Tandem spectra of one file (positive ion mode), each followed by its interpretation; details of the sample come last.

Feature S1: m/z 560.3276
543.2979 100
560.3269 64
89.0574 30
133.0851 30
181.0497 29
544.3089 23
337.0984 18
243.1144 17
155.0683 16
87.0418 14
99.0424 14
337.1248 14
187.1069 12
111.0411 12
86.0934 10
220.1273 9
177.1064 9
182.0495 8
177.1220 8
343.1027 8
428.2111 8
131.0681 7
Ion formula C24H50NO13+; adduct and structure open. This scan alone may not settle the call. Retention time: 156 s.

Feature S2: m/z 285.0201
156.0105 100 C6H6NO2S+
285.0192 34 C10H10ClN4O2S+ (precursor)
108.0434 21 C6H6NO+
92.0484 16 C6H6N+
157.0139 9
283.1530 4
[M+H]+ of C10H9ClN4O2S, probably Sulfachloropyridazine, Nc1ccc(S(=O)(=O)Nc2ccc(Cl)nn2)cc1. Class: Benzene and substituted derivatives. Retention time: 153 s.
Chance of each structure for C10H9ClN4O2S [M+H]+: Sulfachloropyridazine, Nc1ccc(S(=O)(=O)Nc2ccc(Cl)nn2)cc1, p=90% | Sulfaclozine, Nc1ccc(S(=O)(=O)Nc2cncc(Cl)n2)cc1, p=4% | something else, p=6%

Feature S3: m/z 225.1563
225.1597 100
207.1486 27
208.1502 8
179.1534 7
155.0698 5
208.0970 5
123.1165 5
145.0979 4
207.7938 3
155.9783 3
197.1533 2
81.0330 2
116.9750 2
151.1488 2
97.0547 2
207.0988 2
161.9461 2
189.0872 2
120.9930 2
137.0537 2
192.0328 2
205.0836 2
No annotation. Retention time: 135 s.

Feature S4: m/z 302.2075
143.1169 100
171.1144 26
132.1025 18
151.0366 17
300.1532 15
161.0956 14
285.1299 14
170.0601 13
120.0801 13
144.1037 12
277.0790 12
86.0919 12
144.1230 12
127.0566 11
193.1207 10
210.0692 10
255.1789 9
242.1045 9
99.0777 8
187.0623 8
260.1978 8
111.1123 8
Ion formula C14H28N3O4+; adduct and structure open. This scan alone may not settle the call. Retention time: 142 s.

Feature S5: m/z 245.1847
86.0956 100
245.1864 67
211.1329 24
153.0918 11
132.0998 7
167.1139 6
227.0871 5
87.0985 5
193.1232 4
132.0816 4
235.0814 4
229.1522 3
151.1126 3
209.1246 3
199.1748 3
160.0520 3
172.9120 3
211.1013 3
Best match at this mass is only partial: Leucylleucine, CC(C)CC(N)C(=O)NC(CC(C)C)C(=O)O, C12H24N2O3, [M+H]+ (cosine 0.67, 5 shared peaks). Formula candidates: C12H25N2O3+, score 0.18. Fragments with one fitting formula: 86.0956 C5H12N+. Retention time: 131 s.

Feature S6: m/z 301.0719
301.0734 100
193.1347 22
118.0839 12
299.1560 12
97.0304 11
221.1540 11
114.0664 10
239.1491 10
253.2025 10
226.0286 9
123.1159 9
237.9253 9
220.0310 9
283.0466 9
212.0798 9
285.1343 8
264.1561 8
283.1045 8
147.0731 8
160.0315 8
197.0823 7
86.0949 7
Ion formula probably C16H14ClN2O2+. This scan alone may not settle the call. Retention time: 134 s.

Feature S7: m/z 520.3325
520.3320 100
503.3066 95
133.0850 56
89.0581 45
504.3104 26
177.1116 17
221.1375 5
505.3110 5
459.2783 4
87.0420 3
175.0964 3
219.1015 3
Ion formula C22H50NO12+; adduct and structure open. This scan alone may not settle the call. Retention time: 157 s.

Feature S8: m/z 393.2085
393.2088 100 C16H34NaO9+ (precursor)
209.0789 18 C11H13O4+
210.0795 2
391.2026 2
277.1245 2 C10H22NaO7+
116.0693 1
149.0569 1
136.0705 1
216.0878 1
187.0983 1
369.6994 1
211.1258 1
167.0760 1
211.0859 1
283.0924 1
207.1053 1
298.0970 1
129.1011 1
322.2587 1
376.1970 1
347.1011 1
262.1556 1
Ion formula probably C16H34NaO9+. This ion alone may not settle the call. Retention time: 134 s.

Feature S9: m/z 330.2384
149.0599 100 C9H9O2+
171.1474 20 C9H19N2O+
173.1283 18 C8H17N2O2+
199.1425 18 C10H19N2O2+
105.0313 12 C5H3N3+•
185.1627 11
231.1717 8
86.0944 7
213.1629 5
162.0640 5
211.0765 4
217.1527 4 C10H21N2O3+
172.1495 4
159.0870 4
193.2285 4
109.0849 4
219.1370 4
190.1380 3
314.0676 3
85.0647 3
119.0807 3
124.1214 3
Likely formula C16H31N3O4 ([M+H]+, ion C16H32N3O4+). This scan alone may not settle the call. Retention time: 141 s.
Chance of each structure for C16H31N3O4 [M+H]+: Val-Val-Ile, CCC(C)C(NC(=O)C(NC(=O)C(N)C(C)C)C(C)C)C(=O)O, p=6% | Val-Val-Leu, CC(C)CC(NC(=O)C(NC(=O)C(N)C(C)C)C(C)C)C(=O)O, p=5% | something else, p=89%

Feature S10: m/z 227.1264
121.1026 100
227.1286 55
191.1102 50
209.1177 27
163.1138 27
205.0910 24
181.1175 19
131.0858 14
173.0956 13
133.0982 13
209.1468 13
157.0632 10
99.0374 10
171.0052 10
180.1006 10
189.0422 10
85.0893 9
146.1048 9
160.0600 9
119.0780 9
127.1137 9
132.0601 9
Ion formula probably C12H19O4+. This scan alone may not settle the call. Retention time: 147 s.

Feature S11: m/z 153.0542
153.0526 100 C8H9O3+ (precursor)
93.0325 37 C6H5O+ (C2H4O2 lost)
125.0584 35 C7H9O2+ (CO lost)
111.0438 19 C6H7O2+ (C2H2O lost)
107.0433 6
107.0858 6
117.0430 6
141.0232 6
126.0426 5
108.0817 5
135.0699 5
143.0320 5
131.0326 5
95.0514 4
140.0399 4
98.0289 4
108.0145 3
109.1023 3
140.1143 3
Likely formula C8H8O3 ([M+H]+, ion C8H9O3+). Retention time: 134 s.
Chance of each structure for C8H8O3 [M+H]+: Vanillin, COc1cc(C=O)ccc1O, p=19% | something else, p=81%

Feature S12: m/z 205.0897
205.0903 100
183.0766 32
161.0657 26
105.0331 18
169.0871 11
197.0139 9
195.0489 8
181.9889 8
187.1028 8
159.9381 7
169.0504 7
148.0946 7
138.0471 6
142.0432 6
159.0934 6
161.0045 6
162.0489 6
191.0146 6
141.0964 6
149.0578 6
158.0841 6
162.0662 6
Unassigned. Retention time: 136 s.

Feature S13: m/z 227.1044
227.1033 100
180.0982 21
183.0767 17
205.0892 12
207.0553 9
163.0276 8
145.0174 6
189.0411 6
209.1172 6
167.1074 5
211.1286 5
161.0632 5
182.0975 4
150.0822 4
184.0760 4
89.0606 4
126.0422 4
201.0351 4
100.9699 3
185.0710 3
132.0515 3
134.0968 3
No annotation. Retention time: 145 s.

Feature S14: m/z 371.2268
133.0849 100 C6H13O3+
89.0578 99
371.2261 99 C16H35O9+ (precursor)
177.1113 51 C8H17O4+
221.1374 18 C10H21O5+
283.1729 11 C12H27O7+ (C4H8O2 lost)
327.2009 9 C14H31O8+ (C2H4O lost)
239.1460 8
134.0851 7
369.1663 7
86.0965 6
90.0619 5
195.1189 5
197.1247 5
283.1132 5
265.1673 4
355.2215 4
354.2139 4
196.1444 3
222.1327 3
280.1655 3
214.1500 3
Ion formula C16H35O9+; adduct and structure open. This scan alone may not settle the call. Retention time: 136 s.

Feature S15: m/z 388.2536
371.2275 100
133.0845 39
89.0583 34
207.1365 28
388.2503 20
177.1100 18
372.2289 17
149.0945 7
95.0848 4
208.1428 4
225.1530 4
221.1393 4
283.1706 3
Ion formula probably C16H38NO9+. This scan alone may not settle the call. Retention time: 135 s.

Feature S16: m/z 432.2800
415.2526 100 C18H39O10+ (NH3 lost)
432.2812 37 C18H42NO10+ (precursor)
133.0847 32 C6H13O3+
89.0584 28 C4H9O2+
177.1117 16 C8H17O4+
416.2574 14
221.1369 3
265.1624 3
327.1983 3
[M+NH4]+ of C18H38O10, probably Nonaethylene glycol, OCCOCCOCCOCCOCCOCCOCCOCCOCCO. Class: Organooxygen compounds. Retention time: 143 s.
Chance of each structure for C18H38O10 [M+NH4]+: Nonaethylene glycol, OCCOCCOCCOCCOCCOCCOCCOCCOCCO, p=87% | something else, p=13%

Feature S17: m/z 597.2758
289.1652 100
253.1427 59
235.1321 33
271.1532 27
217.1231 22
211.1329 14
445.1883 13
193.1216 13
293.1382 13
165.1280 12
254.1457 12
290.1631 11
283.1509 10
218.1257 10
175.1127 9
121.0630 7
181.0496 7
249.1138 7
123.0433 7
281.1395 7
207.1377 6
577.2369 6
Likely formula C26H44O15 ([M+H]+, ion C26H45O15+). Retention time: 161 s.

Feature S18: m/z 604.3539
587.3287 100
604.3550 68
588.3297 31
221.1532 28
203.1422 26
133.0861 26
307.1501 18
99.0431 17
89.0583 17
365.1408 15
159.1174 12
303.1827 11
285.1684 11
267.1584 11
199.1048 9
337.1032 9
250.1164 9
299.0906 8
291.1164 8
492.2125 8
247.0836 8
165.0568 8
Fragments with one fitting formula: 89.0583 C4H9O2+. Retention time: 161 s.

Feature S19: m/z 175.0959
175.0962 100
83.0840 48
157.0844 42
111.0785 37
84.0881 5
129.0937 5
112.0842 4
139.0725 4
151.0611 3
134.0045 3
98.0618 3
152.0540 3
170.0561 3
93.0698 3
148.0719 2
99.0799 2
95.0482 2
Ion formula C8H15O4+; adduct and structure open. This scan alone may not settle the call. Retention time: 149 s.

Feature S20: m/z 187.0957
123.0799 100 C8H11O+ (CH2O2 + H2O lost)
187.0946 80 C9H15O4+ (precursor)
151.0733 40
169.0840 29
141.0899 28 C8H13O2+ (CH2O2 lost)
81.0670 17
95.0824 16
163.1113 9
124.0839 8
171.0978 7
79.0533 6 C6H7+
133.0650 5 C9H9O+ (3 H2O lost)
170.0891 4
142.0955 4
159.1033 4
181.1283 4
Likely formula C9H14O4 ([M+H]+, ion C9H15O4+). This scan alone may not settle the call. Retention time: 133 s.

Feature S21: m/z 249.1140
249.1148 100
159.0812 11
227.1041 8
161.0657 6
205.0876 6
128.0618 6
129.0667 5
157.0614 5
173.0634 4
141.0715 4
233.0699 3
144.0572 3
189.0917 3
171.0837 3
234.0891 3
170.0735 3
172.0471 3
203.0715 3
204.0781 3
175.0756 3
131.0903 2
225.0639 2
Mass differences fit C2H6O to 203.0715, C2H4O2 to 189.0917. Retention time: 154 s.

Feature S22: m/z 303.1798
203.1429 100 C14H19O+
221.1523 51 C14H21O2+ (CH6O4 lost)
115.0750 38 C6H11O2+
159.1168 36 C12H15+
119.0840 17 C9H11+
204.1475 12
249.1464 11 C15H21O3+ (3 H2O lost)
267.1579 10 C15H23O4+ (2 H2O lost)
97.0644 8 C6H9O+
181.0472 8
160.1220 6
222.1601 6
163.1108 5 C11H15O+
120.0907 5
185.1341 5
231.1372 5 C15H19O2+ (H8O4 lost)
237.0334 5
161.1322 4 C12H17+
290.0893 4
121.1007 4 C9H13+
127.0721 4
144.0873 4
Likely formula C15H26O6 ([M+H]+, ion C15H27O6+). Retention time: 162 s.

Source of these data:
Organism or sample type: Homo sapiens
Acquired on: maXis
Preparation in this study: Fecal extraction by standard SOP; Dionex UHPLC with Kinetex C18 column (50x2.1 mm), water/acetonitrile with 0.1% formic acid gradient, 13 min; Bruker maXis Impact HD qTOF, m/z 80-2000, data-dependent MS/MS.
Run details: material: feces
Project: Danone fermentation study
